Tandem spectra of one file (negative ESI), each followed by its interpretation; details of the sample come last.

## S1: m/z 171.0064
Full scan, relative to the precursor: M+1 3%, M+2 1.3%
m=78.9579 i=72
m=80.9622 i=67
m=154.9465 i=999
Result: Likely inorganic or metal-containing ion. tR 11.3 min. Energy setting: 30.

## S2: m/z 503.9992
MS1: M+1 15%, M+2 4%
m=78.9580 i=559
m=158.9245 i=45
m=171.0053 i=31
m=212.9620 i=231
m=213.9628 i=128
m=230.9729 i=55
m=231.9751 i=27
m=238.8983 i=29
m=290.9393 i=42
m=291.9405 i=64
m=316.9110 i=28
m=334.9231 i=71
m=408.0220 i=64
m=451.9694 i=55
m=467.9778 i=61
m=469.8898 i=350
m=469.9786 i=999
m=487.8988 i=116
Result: Likely iron adduct ion: FeC18H14N3O11-. tR 11.3 min. Energy setting: 30.

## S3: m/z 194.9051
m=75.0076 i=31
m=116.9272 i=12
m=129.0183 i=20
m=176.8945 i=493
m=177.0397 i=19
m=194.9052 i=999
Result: Likely inorganic or metal-containing ion. tR 11.3 min. Energy setting: 30.

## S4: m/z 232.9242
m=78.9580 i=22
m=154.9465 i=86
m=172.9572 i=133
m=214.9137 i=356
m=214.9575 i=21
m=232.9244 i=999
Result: Likely inorganic or metal-containing ion. tR 11.3 min. Energy setting: 30.

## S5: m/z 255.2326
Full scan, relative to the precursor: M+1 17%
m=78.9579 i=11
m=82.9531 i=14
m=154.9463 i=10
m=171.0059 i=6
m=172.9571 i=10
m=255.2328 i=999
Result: Ion formula probably C16H31O2-. tR 11.3 min. Energy setting: 30.

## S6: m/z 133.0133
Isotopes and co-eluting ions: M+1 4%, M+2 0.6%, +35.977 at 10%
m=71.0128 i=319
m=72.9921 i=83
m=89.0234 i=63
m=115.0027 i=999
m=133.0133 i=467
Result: Tentatively Malic acid, O=C(O)CC(O)C(=O)O (C4H6O5, [M-H]-). Likely class: Hydroxy acids and derivatives. tR 11.3 min. Energy setting: 30.
Candidates for C4H6O5 [M-H]-, with the chance of each: Malic acid, O=C(O)CC(O)C(=O)O (0.55); 2,3-dihydroxy-4-oxobutanoic acid, O=CC(O)C(O)C(=O)O (0.03); something else (0.42)
Assigned peaks: 71.0128 = C3H3O2- (CH2O3 lost); 72.9921 = C2HO3- (C2H4O2 lost); 89.0234 = C3H5O3- (CO2 lost); 115.0027 = C4H3O4- (H2O lost); 133.0133 = C4H5O5- (precursor)

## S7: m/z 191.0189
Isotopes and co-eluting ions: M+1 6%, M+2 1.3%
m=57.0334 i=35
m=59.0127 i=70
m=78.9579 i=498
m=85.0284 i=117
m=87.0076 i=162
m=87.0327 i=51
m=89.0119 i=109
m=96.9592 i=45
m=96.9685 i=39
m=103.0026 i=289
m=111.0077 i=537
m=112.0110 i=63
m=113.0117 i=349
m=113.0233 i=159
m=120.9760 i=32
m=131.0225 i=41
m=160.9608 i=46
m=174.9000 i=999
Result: Composition C6H7O7-; not identified further. Much of the strong signal is not assigned to this ion. tR 11.3 min. Energy setting: 30.

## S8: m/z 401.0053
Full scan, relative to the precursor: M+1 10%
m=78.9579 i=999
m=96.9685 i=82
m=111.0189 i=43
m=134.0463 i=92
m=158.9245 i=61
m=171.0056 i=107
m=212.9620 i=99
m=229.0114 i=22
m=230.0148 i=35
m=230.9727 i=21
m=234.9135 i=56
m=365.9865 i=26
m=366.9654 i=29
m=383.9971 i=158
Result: Likely inorganic or metal-containing ion. tR 11.3 min. Energy setting: 30.

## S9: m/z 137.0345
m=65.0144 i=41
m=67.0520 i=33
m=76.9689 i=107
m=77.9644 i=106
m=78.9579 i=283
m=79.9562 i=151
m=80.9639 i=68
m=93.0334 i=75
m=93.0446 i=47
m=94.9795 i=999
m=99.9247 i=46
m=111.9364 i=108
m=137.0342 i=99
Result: Likely inorganic or metal-containing ion. The spectrum may be mixed. tR 11.3 min. Energy setting: 30.

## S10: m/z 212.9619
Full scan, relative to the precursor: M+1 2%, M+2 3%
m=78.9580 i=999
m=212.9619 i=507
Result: Likely inorganic or metal-containing ion. This scan alone may not settle the call. tR 11.3 min. Energy setting: 30.

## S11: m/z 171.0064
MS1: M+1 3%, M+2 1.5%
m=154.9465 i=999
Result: Likely inorganic or metal-containing ion. tR 11.3 min. Energy setting: 30.

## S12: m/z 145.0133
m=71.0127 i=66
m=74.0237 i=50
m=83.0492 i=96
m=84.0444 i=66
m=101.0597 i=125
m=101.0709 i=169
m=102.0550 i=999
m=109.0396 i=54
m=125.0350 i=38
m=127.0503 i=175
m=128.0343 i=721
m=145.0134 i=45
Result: No confident formula. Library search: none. The spectrum may be mixed. tR 11.3 min. Energy setting: 30.

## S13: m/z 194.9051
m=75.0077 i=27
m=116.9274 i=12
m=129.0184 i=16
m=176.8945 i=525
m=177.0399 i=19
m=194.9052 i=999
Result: Likely inorganic or metal-containing ion. This scan alone may not settle the call. tR 11.3 min. Energy setting: 30.

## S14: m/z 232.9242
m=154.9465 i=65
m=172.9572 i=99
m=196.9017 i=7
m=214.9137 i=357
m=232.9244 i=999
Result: Likely inorganic or metal-containing ion. tR 11.3 min. Energy setting: 30.

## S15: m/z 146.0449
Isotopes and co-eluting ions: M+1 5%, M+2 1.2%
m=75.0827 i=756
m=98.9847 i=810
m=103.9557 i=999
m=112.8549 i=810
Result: Composition C5H8NO4-; not identified further. This scan alone may not settle the call. Much of the strong signal is not assigned to this ion. tR 11.3 min. Energy setting: 30.

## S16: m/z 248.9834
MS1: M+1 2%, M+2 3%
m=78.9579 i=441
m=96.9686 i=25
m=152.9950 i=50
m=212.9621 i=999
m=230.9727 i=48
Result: Likely inorganic or metal-containing ion. tR 11.3 min. Energy setting: 30.

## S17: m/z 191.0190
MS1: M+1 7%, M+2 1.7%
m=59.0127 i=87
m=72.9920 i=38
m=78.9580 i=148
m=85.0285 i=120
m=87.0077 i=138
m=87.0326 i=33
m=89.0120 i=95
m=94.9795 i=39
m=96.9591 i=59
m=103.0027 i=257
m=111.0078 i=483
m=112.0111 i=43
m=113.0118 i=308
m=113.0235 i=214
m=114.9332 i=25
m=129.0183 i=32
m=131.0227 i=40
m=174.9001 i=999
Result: Ion C6H7O7-, likely [M-H]- of C6H8O7; structure open. Much of the strong signal is not assigned to this ion. tR 11.4 min. Energy setting: 30.

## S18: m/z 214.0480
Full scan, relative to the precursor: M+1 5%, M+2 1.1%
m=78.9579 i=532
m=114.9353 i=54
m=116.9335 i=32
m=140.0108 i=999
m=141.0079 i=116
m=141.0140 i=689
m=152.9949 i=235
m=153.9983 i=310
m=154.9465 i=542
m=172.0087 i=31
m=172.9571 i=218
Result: Ion formula probably C5H13NO6P-. tR 11.4 min. Energy setting: 30.

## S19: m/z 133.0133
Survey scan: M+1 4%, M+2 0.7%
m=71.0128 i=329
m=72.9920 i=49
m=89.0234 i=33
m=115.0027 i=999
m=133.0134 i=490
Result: Tentatively Malic acid, O=C(O)CC(O)C(=O)O (C4H6O5, [M-H]-). tR 11.4 min. Energy setting: 30.
Candidates for C4H6O5 [M-H]-, with the chance of each: Malic acid, O=C(O)CC(O)C(=O)O (0.55); 2,3-dihydroxy-4-oxobutanoic acid, O=CC(O)C(O)C(=O)O (0.03); something else (0.42)
Assigned peaks: 71.0128 = C3H3O2- (CH2O3 lost); 72.9920 = C2HO3- (C2H4O2 lost); 115.0027 = C4H3O4- (H2O lost); 133.0134 = C4H5O5- (precursor)

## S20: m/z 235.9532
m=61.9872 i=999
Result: Likely inorganic or metal-containing ion. This scan alone may not settle the call. tR 11.4 min. Energy setting: 30.

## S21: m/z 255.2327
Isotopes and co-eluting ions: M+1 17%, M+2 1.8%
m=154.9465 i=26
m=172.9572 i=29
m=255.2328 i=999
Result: Ion formula probably C16H31O2-. tR 11.4 min. Energy setting: 30.

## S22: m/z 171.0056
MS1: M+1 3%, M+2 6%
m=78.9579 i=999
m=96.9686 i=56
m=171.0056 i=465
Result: [M-H]- of C3H9O6P, probably Glycerol 3-phosphate, O=P(O)(O)OCC(O)CO. tR 11.4 min. Energy setting: 30.
Candidates for C3H9O6P [M-H]-, with the chance of each: Glycerol 3-phosphate, O=P(O)(O)OCC(O)CO (0.74); Glycerol 2-phosphate, O=P(O)(O)OC(CO)CO (0.06); something else (0.20)
Assigned peaks: 78.9579 = O3P- metaphosphate; 96.9686 = H2O4P- dihydrogen phosphate; 171.0056 = C3H8O6P- (precursor)

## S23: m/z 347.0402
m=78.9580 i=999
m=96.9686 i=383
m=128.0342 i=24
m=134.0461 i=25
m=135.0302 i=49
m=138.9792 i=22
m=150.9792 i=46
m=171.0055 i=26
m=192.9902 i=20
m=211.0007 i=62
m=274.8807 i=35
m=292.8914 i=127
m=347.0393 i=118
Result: Likely inorganic or metal-containing ion. The spectrum may be mixed. tR 11.4 min. Energy setting: 30.

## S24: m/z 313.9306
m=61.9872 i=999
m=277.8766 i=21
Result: Likely inorganic or metal-containing ion. tR 11.4 min. Energy setting: 30.

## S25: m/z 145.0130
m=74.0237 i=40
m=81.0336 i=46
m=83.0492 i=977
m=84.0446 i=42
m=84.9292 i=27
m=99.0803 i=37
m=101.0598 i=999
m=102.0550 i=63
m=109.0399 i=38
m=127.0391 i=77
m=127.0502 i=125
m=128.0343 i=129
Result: Composition C5H5O5-; not identified further. Much of the strong signal is not assigned to this ion. The spectrum may be mixed. tR 11.4 min. Energy setting: 30.

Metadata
Species: Mus musculus
Acquired on: Thermo Q Exactive HF-X Orbitrap
Sample: treatment: fasting 18 h; method: HILIC negative mode; material: Liver; genotype: hepatic Pptc7 knockout; extract: acetonitrile/methanol/water 4/4/2; chromatography: HILIC; Merck ZIC-HILIC (2.1x100 mm, 3.5 μm)
Data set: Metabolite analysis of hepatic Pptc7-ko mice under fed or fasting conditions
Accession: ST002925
